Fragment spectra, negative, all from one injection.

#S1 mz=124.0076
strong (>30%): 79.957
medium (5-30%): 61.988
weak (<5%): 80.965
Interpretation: The ion is C2H6NO3S-. Confidence 0.99. tR 4.7 min. Energy setting: 30.

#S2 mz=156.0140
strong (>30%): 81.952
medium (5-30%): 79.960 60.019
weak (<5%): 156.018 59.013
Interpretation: Ion formula probably C3H8NO4S-. The selected precursor is its M+2 isotope peak. tR 4.7 min. Energy setting: 30.

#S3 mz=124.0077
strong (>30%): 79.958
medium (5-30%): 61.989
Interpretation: C2H7NO3S, seen as [M-H]-; assigned to Taurine, NCCS(=O)(=O)O. Confidence 0.93. tR 4.7 min. Energy setting: 30.
Structure candidates for C2H7NO3S [M-H]-, most likely first: Taurine, NCCS(=O)(=O)O, p=0.93; dimethylsulfamic acid, CN(C)S(=O)(=O)O, p=0.04; none of these, p=0.03

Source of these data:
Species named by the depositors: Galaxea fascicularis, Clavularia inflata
Instrument: ABI Sciex 6600 TripleTOF
Treatment: control (27 °C)
Material: whole coral holobiont
Method: HILIC, negative mode
Time: 72 h
This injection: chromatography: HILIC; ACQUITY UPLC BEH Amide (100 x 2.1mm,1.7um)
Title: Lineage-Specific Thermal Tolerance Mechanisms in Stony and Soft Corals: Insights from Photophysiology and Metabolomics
